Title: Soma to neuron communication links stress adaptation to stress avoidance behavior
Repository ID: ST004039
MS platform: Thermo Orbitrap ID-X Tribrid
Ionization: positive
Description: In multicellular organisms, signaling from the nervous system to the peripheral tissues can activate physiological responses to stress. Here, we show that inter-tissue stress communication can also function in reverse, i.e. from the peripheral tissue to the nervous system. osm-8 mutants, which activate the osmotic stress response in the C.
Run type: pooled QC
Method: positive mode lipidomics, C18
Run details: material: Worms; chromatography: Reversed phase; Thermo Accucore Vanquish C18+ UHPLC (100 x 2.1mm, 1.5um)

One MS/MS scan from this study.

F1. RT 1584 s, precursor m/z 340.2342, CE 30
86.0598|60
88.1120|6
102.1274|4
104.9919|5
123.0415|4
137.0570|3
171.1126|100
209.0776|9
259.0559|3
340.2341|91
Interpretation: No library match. Ranked ion formulas (unconfirmed): C16H30N5O3+, score 0.58. The first would be C16H29N5O3 as [M+H]+. Low-mass fragments fit 171.1126 C8H15N2O2+, 88.1120 C5H14N+, 86.0598 C4H8NO+.
